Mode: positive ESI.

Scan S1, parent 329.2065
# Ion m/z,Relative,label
85.0283,4,
86.0962,4,C5H12N+
100.0393,1,
140.1068,2,
144.1018,3,
162.1122,14,C7H16NO3+
168.1017,100,C9H14NO2+
186.1121,20,C9H16NO3+
197.0804,1,
270.1332,11,C13H20NO5+ loss of C3H9N
329.2067,62,C16H29N2O5+ precursor
Which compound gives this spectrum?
C16H29N2O5+; most likely C16H28N2O5 as [M+H]+. No structure assigned. Retention time: 2.1 min.
Structure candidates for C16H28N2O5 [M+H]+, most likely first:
C[N+](C)(C)CC(CC(=O)[O-])OC(=O)CCC(=O)N1CCCCC1 (in silico), p=0.18
none of these, p=0.82

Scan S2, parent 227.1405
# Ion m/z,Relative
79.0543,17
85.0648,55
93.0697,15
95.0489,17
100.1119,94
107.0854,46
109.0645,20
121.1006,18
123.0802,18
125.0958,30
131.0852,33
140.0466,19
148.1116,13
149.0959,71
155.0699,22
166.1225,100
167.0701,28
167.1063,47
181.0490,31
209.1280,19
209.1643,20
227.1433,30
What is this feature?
Small ions: 166.1225 C10H16NO+, 155.0699 C8H11O3+, 149.0959 C10H13O+, 148.1116 C10H14N+, 131.0852 C10H11+, 123.0802 C8H11O+, 121.1006 C9H13+, 109.0645 C7H9O+, 107.0854 C8H11+, 100.1119 C6H14N+, 95.0489 C6H7O+, 93.0697 C7H9+, 85.0648 C5H9O+, 79.0543 C6H7+. Retention time: 1.3 min.

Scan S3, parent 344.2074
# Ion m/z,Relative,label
82.0153,4,
85.0283,100,C4H5O2+
95.0851,5,C7H11+
103.9973,4,
109.0647,6,C7H9O+
123.0803,6,C8H11O+
140.0920,5,
147.0800,9,C10H11O+
151.0392,4,C8H7O3+
165.0913,11,C10H13O2+
181.0493,6,C9H9O4+
213.0013,4,
344.2066,58,C17H30NO6+ precursor
What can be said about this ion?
Tentative composition C17H30NO6+. This scan alone may not settle the call. Retention time: 1.0 min.

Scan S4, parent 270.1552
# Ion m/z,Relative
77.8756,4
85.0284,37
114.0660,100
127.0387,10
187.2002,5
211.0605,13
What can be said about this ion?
Tentative formulas, best first: C11H20N5O3+, score 0.28. Small ions: 114.0660 C4H8N3O+. Retention time: 1.0 min.

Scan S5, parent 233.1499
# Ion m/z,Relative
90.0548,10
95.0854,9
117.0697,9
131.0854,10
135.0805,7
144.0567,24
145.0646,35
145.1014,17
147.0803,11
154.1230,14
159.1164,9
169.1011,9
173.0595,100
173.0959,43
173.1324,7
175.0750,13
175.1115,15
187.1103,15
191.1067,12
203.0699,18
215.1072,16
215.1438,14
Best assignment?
Tentative composition C10H21N2O4+. Another ion of the same compound would help confirm this. Some main peaks are unassigned, so the spectrum may be mixed. Retention time: 2.5 min.

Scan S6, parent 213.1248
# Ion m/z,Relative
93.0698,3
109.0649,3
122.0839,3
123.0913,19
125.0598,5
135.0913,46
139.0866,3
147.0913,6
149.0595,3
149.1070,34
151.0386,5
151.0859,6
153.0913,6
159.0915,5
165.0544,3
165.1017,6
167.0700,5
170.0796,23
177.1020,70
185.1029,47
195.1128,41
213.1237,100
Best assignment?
Small ions: 159.0915 C10H11N2+, 153.0913 C9H13O2+, 149.1070 C9H13N2+, 147.0913 C9H11N2+, 135.0913 C8H11N2+, 125.0598 C7H9O2+, 123.0913 C7H11N2+. Retention time: 0.7 min.

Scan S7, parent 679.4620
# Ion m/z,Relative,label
85.1011,4,C6H13+
87.0439,11,C4H7O2+
89.0595,31,C4H9O2+
95.0851,4,C7H11+
97.1007,4,C7H13+
106.8897,3,
107.0852,3,C8H11+
133.0855,15,C6H13O3+
149.1332,3,C11H17+
151.1113,4,C10H15O+
165.0900,4,C10H13O2+
177.1128,3,C8H17O4+
187.1248,3,
189.1116,3,C9H17O4+
227.1280,4,C12H19O4+
232.0798,3,
322.6517,4,
377.1978,3,
429.5000,3,
551.1308,3,
679.4617,100,C33H68NaO12+ precursor
Annotation?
C33H68NaO12+; most likely C33H68O12 as [M+Na]+. No structure assigned. Likely class: Organooxygen compounds. Another ion of the same compound would help confirm this. Retention time: 6.2 min.

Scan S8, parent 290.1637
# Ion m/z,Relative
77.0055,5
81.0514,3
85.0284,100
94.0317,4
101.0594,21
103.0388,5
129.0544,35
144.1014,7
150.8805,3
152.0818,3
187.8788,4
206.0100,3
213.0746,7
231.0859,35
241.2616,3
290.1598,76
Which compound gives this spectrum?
Small ions: 101.0594 C5H9O2+, 85.0284 C4H5O2+. Retention time: 0.7 min.

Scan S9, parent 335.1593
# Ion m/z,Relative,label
85.0284,21,C4H5O2+
110.0310,2,
140.8330,2,
144.1015,5,C7H14NO2+
146.0597,100,C9H8NO+
174.0546,31,C10H8NO2+
192.0653,17,C10H10NO3+
199.8469,2,
335.1591,48,C17H23N2O5+ precursor
Identity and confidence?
C17H23N2O5+; most likely C17H22N2O5 as [M+H]+. No structure assigned. Retention time: 1.4 min.
Structure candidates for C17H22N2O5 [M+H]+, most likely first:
C[N+](C)(C)CC(CC(=O)[O-])OC(=O)CC1C(=O)Nc2ccccc21 (in silico), p=0.15
none of these, p=0.85

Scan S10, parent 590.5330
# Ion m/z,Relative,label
123.9532,3,
190.9407,3,
199.1690,12,C12H23O2+
218.9578,3,
227.2004,94,C14H27O2+
255.2315,100,C16H31O2+
283.2620,17,C18H35O2+
311.2915,5,
512.9376,4,
525.4241,3,
Annotation?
C34H72NO6+; most likely C34H68O6 as [M+NH4]+. No structure assigned. Retention time: 8.3 min.
Structure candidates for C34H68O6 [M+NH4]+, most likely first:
CCCCCCCCCCCCCC(=O)OCCOCCOCCOCCOCCCCCCCCCCCC (in silico), p=0.09
dodecyl 4-[2-[2-(2-dodecoxyethoxy)ethoxy]ethoxy]butanoate, CCCCCCCCCCCCOCCOCCOCCOCCCC(=O)OCCCCCCCCCCCC, p=0.03
none of these, p=0.88

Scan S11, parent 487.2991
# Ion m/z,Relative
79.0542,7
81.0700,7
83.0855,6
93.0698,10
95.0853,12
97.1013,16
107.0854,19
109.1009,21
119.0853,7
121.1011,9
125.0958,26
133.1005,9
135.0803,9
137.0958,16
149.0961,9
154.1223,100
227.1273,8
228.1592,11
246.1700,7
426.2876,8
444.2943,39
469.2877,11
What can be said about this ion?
Tentative formulas, best first: C24H43N2O8+, score 0.27; C28H43N2O3S+, score 0.16. Mass differences fit H2O to 469.2877, HNCO to 444.2943. Small ions: 154.1223 C9H16NO+, 149.0961 C10H13O+, 137.0958 C9H13O+, 135.0803 C9H11O+, 133.1005 C10H13+, 121.1011 C9H13+, 119.0853 C9H11+, 109.1009 C8H13+, 107.0854 C8H11+, 97.1013 C7H13+, 95.0853 C7H11+, 93.0698 C7H9+, 83.0855 C6H11+, 81.0700 C6H9+, 79.0542 C6H7+. Retention time: 4.6 min.

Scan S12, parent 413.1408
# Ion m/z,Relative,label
107.9184,2,
120.0653,13,C4H10NO3+ (piece *NC(C(=O)O)C(C)O)
121.0749,2,
136.0616,100,C5H6N5+ protonated adenine
162.0407,79,C6H4N5O+
165.0546,2,
235.2165,2,
274.2450,2,
281.0691,4,
281.0987,55,C10H13N6O4+ (piece *n1cnc2c(NC(=O)NC(C(=O)O)C(C)O)ncnc21)
407.1746,2,
Annotation?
Likely N6-Threonylcarbamoyladenosine, CC(O)C(NC(=O)Nc1ncnc2c1ncn2C1OC(CO)C(O)C1O)C(=O)O (C15H20N6O8, [M+H]+). Likely class: Purine nucleosides. Retention time: 1.9 min.
Structure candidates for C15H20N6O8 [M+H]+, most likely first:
N6-Threonylcarbamoyladenosine, CC(O)C(NC(=O)Nc1ncnc2c1ncn2C1OC(CO)C(O)C1O)C(=O)O, p=0.76
none of these, p=0.24

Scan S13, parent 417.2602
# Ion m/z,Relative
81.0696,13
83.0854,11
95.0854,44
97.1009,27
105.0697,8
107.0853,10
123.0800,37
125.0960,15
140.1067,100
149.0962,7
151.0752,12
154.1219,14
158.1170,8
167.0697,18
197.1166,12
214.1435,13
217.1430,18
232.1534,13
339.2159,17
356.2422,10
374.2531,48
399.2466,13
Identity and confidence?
Tentative formulas, best first: C20H37N2O7+, score 0.31. Mass differences fit HNCO to 374.2531. Small ions: 149.0962 C10H13O+, 140.1067 C8H14NO+, 107.0853 C8H11+, 105.0697 C8H9+, 97.1009 C7H13+, 95.0854 C7H11+, 83.0854 C6H11+, 81.0696 C6H9+. Retention time: 3.5 min.

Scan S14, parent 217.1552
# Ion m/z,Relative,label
79.0544,34,C6H7+
81.0699,19,C6H9+
83.0854,14,C6H11+
93.0699,37,C7H9+
95.0854,100,C7H11+
97.1010,32,C7H13+
105.0698,14,C8H9+
113.0959,41,C7H13O+
121.1011,36,C9H13+ loss of CH8N2O3
125.0958,16,
131.0854,16,
139.1115,74,C9H15O+ loss of CH6N2O2
147.0801,17,
157.1009,31,
157.1221,16,C9H17O2+ loss of CH4N2O
159.0805,29,
159.1164,14,
171.1167,27,
175.0751,22,
175.1119,35,
189.1272,23,
199.1113,38,
Annotation?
Tentative composition C10H21N2O3+. This scan alone may not settle the call. Retention time: 2.8 min.

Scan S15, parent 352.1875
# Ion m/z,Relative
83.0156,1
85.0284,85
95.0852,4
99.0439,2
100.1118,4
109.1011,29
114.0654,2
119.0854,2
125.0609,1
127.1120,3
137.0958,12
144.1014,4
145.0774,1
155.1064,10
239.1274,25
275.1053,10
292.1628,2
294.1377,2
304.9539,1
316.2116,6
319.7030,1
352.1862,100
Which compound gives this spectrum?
Small ions: 155.1064 C9H15O2+, 137.0958 C9H13O+, 109.1011 C8H13+, 95.0852 C7H11+, 85.0284 C4H5O2+. Retention time: 2.8 min.

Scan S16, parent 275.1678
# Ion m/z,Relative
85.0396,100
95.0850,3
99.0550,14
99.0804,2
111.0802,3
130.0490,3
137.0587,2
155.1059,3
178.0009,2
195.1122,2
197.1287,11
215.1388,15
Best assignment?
Not annotated. Retention time: 1.4 min.

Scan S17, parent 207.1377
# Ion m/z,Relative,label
93.0698,2,C7H9+
95.0490,3,C6H7O+
99.0439,2,C5H7O2+
105.0698,3,C8H9+
107.0854,4,C8H11+
109.0647,3,C7H9O+ loss of C6H10O
119.0854,5,C9H11+ loss of C4H8O2
121.0646,5,C8H9O+ loss of C5H10O
121.1010,2,C9H13+ loss of C4H6O2
123.0802,3,C8H11O+ loss of C5H8O
135.0802,3,C9H11O+ loss of C4H8O
137.0959,3,C9H13O+ loss of C4H6O
147.0803,4,C10H11O+ loss of C3H8O
147.1166,4,C11H15+ loss of C2H4O2
149.0959,19,C10H13O+ loss of C3H6O
150.1036,2,C10H14O+•
161.0959,4,C11H13O+ loss of C2H6O
165.1272,4,C11H17O+ loss of C2H2O
171.0802,2,
189.0908,8,
189.1271,12,C13H17O+ loss of H2O
207.1377,100,C13H19O2+ precursor
Which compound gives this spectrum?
C13H19O2+; most likely C13H18O2 as [M+H]+. No structure assigned. Retention time: 3.1 min.
Structure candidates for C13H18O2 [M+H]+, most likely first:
4-Oxo-b-ionone, CC(=O)C=CC1=C(C)C(=O)CCC1(C)C, p=0.07
CC1=CCC2(O1)C(C)=CC(=O)CC2(C)C, p=0.06
3,5,5-trimethyl-4-[(E)-3-oxobut-1-enyl]cyclohex-3-en-1-one, CC(=O)C=CC1=C(C)CC(=O)CC1(C)C, p=0.05
none of these, p=0.82

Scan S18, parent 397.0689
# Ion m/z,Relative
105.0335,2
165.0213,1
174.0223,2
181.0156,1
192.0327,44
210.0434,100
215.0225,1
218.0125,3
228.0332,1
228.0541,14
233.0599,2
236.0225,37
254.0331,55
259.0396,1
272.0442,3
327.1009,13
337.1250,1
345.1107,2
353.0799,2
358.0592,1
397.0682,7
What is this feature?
Tentative formulas, best first: C16H17N2O8S+, score 0.47. Retention time: 1.4 min.

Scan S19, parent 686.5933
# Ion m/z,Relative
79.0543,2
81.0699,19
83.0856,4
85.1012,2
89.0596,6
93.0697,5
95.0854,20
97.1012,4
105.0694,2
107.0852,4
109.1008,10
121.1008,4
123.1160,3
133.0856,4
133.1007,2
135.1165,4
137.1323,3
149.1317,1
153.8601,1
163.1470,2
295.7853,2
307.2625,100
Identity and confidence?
Tentative formulas, best first: C40H80NO7+, score 0.84. If C40H80NO7+: peaks explained: 307.2625 C20H35O2+, 109.1008 C8H13+, 107.0852 C8H11+, 95.0854 C7H11+, 93.0697 C7H9+, 81.0699 C6H9+. Retention time: 8.4 min.

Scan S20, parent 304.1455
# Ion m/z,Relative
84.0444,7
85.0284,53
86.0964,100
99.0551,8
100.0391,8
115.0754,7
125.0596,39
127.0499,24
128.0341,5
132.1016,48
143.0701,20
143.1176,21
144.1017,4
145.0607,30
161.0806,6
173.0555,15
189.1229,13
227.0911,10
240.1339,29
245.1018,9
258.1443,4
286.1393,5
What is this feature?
Tentative formulas, best first: C17H23NO2P+, score 0.27. Small ions: 145.0607 C5H9N2O3+, 100.0391 C4H6NO2+, 99.0551 C4H7N2O+, 86.0964 C5H12N+, 85.0284 C4H5O2+, 84.0444 C4H6NO+. Often a marker: 86.0964 (leucine or isoleucine immonium); isomers are possible. Retention time: 0.8 min.

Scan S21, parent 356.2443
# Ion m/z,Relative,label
79.0543,13,C6H7+
81.0699,11,C6H9+
83.0854,1,
85.0283,23,C4H5O2+
85.0648,2,
91.0540,2,C7H7+
93.0697,21,C7H9+
95.0854,6,C7H11+
97.0647,6,C6H9O+
107.0853,21,C8H11+
109.1010,10,C8H13+
111.0801,3,C7H11O+
135.1166,59,C10H15+
144.1017,6,C7H14NO2+
145.0492,2,
149.1324,2,
153.1271,18,C10H17O+
195.1381,2,
213.0759,6,C10H13O5+
297.1694,4,C16H25O5+ loss of C3H9N
324.0944,2,
356.2426,100,C19H34NO5+ precursor
Identity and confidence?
C19H34NO5+; most likely C19H33NO5 as [M+H]+. No structure assigned. Retention time: 3.8 min.

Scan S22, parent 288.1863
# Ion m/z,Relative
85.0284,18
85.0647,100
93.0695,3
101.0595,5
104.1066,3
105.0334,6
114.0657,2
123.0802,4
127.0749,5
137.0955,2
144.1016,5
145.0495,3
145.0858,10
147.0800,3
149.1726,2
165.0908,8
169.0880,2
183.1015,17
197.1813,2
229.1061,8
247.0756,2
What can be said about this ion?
Small ions: 85.0647 C5H9O+, 85.0284 C4H5O2+. Retention time: 1.4 min.

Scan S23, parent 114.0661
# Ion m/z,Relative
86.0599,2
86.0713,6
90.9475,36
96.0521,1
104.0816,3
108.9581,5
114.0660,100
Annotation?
Tentative composition C4H8N3O+. Retention time: 0.8 min.

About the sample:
Source given for the study: Homo sapiens
Mass spectrometer: Q Exactive
Study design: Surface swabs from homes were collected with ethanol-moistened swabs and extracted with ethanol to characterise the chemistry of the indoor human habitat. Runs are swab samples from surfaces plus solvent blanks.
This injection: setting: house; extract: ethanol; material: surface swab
Data set: Homechem LCMS data
